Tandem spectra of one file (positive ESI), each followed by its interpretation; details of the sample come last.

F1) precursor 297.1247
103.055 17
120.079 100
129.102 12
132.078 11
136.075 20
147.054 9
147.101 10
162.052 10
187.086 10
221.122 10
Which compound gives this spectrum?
Tentative formulas, best first: C14H21N2O3S+ 0.33. tR 3.1 min.

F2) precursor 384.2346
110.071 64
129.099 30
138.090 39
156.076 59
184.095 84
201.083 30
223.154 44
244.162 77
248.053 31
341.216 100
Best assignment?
Not annotated. tR 3.0 min.

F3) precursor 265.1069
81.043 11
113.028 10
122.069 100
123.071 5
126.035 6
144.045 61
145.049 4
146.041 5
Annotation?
Ion formula C12H17N4OS+; adduct and structure open. Much of the strong signal is not assigned to this ion. tR 0.3 min.

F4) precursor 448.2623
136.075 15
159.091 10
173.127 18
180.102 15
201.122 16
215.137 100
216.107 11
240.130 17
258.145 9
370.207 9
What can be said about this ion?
No annotation. tR 3.4 min.

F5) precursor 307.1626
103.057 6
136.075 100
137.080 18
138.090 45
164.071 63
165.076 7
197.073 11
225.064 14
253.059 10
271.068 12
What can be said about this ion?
Tentative composition C16H23N2O4+. This scan alone may not settle the call. tR 3.7 min.
Peaks: 136.075: C8H10NO+; 138.090: C8H12NO+; 164.071: C9H10NO2+

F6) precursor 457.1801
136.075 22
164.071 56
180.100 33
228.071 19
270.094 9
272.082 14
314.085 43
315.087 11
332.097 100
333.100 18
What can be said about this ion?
Tentative formulas, best first: C21H33N2O5S2+ 0.08. tR 3.8 min.

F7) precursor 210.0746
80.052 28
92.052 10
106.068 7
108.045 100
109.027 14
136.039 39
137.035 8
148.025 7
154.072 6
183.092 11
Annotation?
Tentative formulas, best first: C10H12NO4+ 0.59. If right, neutral C10H11NO4, [M+H]+. Under C10H12NO4+: assigned ions: 136.039 C7H6NO2+, 109.027 C6H5O2+, 108.045 C6H6NO+. tR 3.4 min.

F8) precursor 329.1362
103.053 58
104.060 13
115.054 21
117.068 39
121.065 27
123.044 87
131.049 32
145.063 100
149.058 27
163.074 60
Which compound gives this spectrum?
Ion formula C19H21O5+; adduct and structure open. tR 3.9 min.
Ranked candidates: Hirsutanonol, O=C(CCc1ccc(O)c(O)c1)CC(O)CCc1ccc(O)c(O)c1 as [M+H-H2O]+: 0.30; hirsutanone, O=C(C=CCCc1ccc(O)c(O)c1)CCc1ccc(O)c(O)c1 as [M+H]+: 0.06; 1,7-bis(3,4-dihydroxyphenyl)-6-hydroxyheptan-3-one, O=C(CCc1ccc(O)c(O)c1)CCC(O)Cc1ccc(O)c(O)c1 as [M+H-H2O]+: 0.05; not listed: 0.59
Peaks: 103.053: C8H7+; 115.054: C9H7+; 117.068: C9H9+; 121.065: C8H9O+; 123.044: C7H7O2+; 131.049: C9H7O+; 149.058: C9H9O2+; 163.074: C10H11O2+

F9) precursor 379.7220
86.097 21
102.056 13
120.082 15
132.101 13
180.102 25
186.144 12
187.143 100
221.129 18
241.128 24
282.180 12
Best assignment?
Low-mass fragments fit 86.097 C5H12N+. Often a marker: 86.097 (leucine or isoleucine immonium); isomers are possible. tR 3.5 min.

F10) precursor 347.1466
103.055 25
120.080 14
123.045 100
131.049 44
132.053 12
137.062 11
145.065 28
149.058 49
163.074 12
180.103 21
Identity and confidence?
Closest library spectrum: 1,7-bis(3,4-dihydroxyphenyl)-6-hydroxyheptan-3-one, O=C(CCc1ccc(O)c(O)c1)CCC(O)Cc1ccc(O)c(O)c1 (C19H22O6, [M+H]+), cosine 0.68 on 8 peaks; too weak to name it. tR 3.7 min.

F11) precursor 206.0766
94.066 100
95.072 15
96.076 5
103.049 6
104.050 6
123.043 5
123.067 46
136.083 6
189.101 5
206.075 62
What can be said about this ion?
Low-mass fragments fit 104.050 C7H6N+, 103.049 C3H7N2O2+, 94.066 C6H8N+. tR 3.2 min.

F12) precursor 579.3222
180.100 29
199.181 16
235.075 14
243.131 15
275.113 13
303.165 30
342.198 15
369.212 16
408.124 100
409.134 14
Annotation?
Unassigned. tR 3.8 min.

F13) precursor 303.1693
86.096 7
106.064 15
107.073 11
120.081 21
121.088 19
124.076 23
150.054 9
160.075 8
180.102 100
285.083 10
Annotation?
Tentative formulas, best first: C17H23N2O3+ 0.55. If right, neutral C17H22N2O3, [M+H]+. Under C17H23N2O3+: fragment formulas: 180.102 C10H14NO2+, 160.075 C10H10NO+, 150.054 C8H8NO2+, 124.076 C7H10NO+, 120.081 C8H10N+, 106.064 C7H8N+, 86.096 C5H12N+. tR 3.4 min.

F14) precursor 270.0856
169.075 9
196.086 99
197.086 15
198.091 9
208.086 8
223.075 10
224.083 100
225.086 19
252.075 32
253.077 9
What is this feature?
Likely formula C14H11N3O3 ([M+H]+, ion C14H12N3O3+). tR 3.4 min.
Peaks: 169.075: C11H9N2+; 196.086: C12H10N3+ (loss of C2H2O3); 208.086: C13H10N3+ (loss of CH2O3); 224.083: C13H10N3O+ (loss of CH2O2); 252.075: C14H10N3O2+ (loss of H2O)

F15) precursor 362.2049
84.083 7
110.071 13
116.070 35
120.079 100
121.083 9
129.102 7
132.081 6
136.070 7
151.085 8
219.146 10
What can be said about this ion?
Tentative composition C19H28N3O4+. tR 3.2 min.
Ranked candidates for C19H27N3O4 [M+H]+: Val-Phe-Pro, CC(C)C(N)C(=O)NC(Cc1ccccc1)C(=O)N1CCCC1C(=O)O: 0.09; Phe-Val-Pro, CC(C)C(NC(=O)C(N)Cc1ccccc1)C(=O)N1CCCC1C(=O)O: 0.08; not listed: 0.83
Peaks: 110.071: C5H8N3+; 116.070: C5H10NO2+; 120.079: C8H10N+; 129.102: C6H13N2O+; 132.081: C9H10N+; 136.070: C3H10N3O3+; 151.085: C8H11N2O+

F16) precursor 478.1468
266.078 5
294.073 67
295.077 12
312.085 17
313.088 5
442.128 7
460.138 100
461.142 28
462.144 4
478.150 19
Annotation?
Losses from the precursor: H2O to 460.138. Tentative formulas, best first: C26H24NO8+ 0.71; C24H23F3NO6+ 0.08. Under C26H24NO8+: fragment formulas: 460.138 C26H22NO7+, 442.128 C26H20NO6+, 312.085 C17H14NO5+, 294.073 C17H12NO4+. tR 3.6 min.

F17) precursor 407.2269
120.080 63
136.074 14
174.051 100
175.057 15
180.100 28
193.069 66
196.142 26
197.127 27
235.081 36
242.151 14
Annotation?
Not annotated. tR 3.6 min.

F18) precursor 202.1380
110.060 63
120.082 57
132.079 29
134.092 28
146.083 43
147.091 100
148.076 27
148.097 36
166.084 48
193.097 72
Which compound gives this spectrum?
No annotation. tR 3.2 min.

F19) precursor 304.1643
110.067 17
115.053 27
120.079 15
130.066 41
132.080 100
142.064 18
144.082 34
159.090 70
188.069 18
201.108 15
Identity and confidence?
Tentatively Val-trp, CC(C)C(N)C(=O)NC(Cc1c[nH]c2ccccc12)C(=O)O or a related isomer (C16H21N3O3, [M+H]+). tR 3.2 min.
Ranked candidates: tryptophylvaline, CC(C)C(NC(=O)C(N)Cc1c[nH]c2ccccc12)C(=O)O as [M+H]+: 0.08; Val-trp, CC(C)C(N)C(=O)NC(Cc1c[nH]c2ccccc12)C(=O)O as [M+H]+: 0.07; CC(=O)C=C(C)NC(Cc1c[nH]c2ccccc12)C(=O)O as [M+NH4]+: 0.05; 2-(2-aminopentanoylamino)-3-(1H-indol-3-yl)propanoic acid, CCCC(N)C(=O)NC(Cc1c[nH]c2ccccc12)C(=O)O as [M+H]+: 0.04; not listed: 0.76
Peaks: 115.053: C9H7+; 130.066: C9H8N+; 132.080: C9H10N+; 142.064: C10H8N+; 159.090: C10H11N2+; 188.069: C11H10NO2+

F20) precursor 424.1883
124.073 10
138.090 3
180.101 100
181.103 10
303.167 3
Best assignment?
Tentative formulas, best first: C20H30N3O5S+ 0.10. tR 3.9 min.

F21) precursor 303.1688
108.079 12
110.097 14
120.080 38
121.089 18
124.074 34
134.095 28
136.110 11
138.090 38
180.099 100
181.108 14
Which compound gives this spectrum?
Likely formula C17H22N2O3 ([M+H]+, ion C17H23N2O3+). This scan alone may not settle the call. tR 3.9 min.
Peaks: 108.079: C7H10N+; 110.097: C7H12N+; 120.080: C8H10N+; 124.074: C7H10NO+; 134.095: C9H12N+; 138.090: C8H12NO+

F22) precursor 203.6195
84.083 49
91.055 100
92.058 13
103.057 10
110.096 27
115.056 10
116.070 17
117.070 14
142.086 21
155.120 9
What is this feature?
Unassigned. tR 3.0 min.

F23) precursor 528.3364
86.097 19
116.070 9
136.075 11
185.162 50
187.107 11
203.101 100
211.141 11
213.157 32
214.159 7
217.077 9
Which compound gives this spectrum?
Low-mass fragments fit 116.070 C5H10NO2+, 86.097 C5H12N+. Often a marker: 86.097 (leucine or isoleucine immonium); isomers are possible. tR 3.4 min.

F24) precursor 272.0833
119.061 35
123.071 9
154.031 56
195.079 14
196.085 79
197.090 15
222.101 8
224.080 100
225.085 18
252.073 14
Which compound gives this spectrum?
Tentative composition C14H14N3OS+. This scan alone may not settle the call. tR 3.4 min.
Ranked candidates for C14H13N3OS [M+H]+: Cc1c(CSc2nc3ccccc3[nH]2)[nH]ccc1=O: 0.28; 2-[(4-methoxy-2-pyridinyl)methylsulfanyl]-1H-benzimidazole, COc1ccnc(CSc2nc3ccccc3[nH]2)c1: 0.04; 3-[(4-hydroxyanilino)methyl]-1H-benzimidazole-2-thione, Oc1ccc(NCn2c(=S)[nH]c3ccccc32)cc1: 0.04; not listed: 0.64
Peaks: 119.061: C7H7N2+; 154.031: C7H8NOS+; 196.085: C12H10N3+ (loss of C2H4OS); 222.101: C14H12N3+ (loss of H2OS); 224.080: C13H10N3O+ (loss of CH4S)

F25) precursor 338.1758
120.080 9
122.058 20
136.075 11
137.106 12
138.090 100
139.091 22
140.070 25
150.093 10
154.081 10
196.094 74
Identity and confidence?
No confident match or formula. tR 3.3 min.

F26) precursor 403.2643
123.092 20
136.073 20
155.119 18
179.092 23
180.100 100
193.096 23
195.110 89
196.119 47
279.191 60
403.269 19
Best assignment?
Low-mass fragments fit 155.119 C8H15N2O+, 123.092 C7H11N2+. tR 3.2 min.

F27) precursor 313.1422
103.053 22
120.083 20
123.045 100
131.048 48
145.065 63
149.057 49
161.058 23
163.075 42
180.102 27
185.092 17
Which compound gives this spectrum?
No confident match or formula. tR 3.7 min.

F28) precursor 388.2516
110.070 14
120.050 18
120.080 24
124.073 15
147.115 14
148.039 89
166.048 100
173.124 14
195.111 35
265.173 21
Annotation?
Ion formula C16H38NO9+; adduct and structure open. This scan alone may not settle the call. tR 3.1 min.
Peaks: 147.115: C11H15+; 166.048: C8H8NO3+

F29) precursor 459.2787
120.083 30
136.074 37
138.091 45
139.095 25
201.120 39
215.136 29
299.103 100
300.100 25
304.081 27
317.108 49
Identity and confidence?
Unknown. tR 3.4 min.

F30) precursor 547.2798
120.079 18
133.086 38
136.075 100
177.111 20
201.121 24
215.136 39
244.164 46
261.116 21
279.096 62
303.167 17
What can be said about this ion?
Unknown. tR 3.5 min.

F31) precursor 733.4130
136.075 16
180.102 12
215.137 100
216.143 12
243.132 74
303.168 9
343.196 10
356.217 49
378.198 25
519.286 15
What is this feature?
Likely formula C36H56N6O10 ([M+H]+, ion C36H57N6O10+). tR 3.9 min.
Peaks: 136.075: C8H10NO+; 180.102: C10H14NO2+; 215.137: C10H19N2O3+; 356.217: C17H30N3O5+; 519.286: C24H43N2O10+

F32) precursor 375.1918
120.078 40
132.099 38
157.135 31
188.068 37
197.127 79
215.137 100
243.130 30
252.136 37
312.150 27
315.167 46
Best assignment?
Low-mass fragments fit 157.135 C8H17N2O+. tR 3.5 min.

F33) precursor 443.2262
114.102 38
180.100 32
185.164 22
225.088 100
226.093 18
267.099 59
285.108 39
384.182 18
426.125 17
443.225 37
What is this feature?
Likely formula C23H30N4O5 ([M+H]+, ion C23H31N4O5+). This scan alone may not settle the call. tR 3.8 min.
Peaks: 114.102: C5H12N3+; 185.164: C10H21N2O+; 384.182: C22H26NO5+ (loss of CH5N3); 443.225: C23H31N4O5+ (precursor)

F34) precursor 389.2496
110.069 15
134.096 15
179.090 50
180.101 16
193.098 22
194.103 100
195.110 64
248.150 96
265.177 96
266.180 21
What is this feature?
Unknown. tR 3.2 min.

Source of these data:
The study covers: Homo sapiens, Bacteria
MS platform: Orbitrap Fusion
Preparation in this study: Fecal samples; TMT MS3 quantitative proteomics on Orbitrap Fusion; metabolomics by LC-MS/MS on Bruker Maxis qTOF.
Study design: Fecal samples from patients with ulcerative colitis of varying endoscopic severity were profiled by metabolomics and TMT metaproteomics. The design compares severity groups (UC 1 to 5) based on clinical endoscopic scores.
Project: UC Severity Multiomics MSV000082094
Accession: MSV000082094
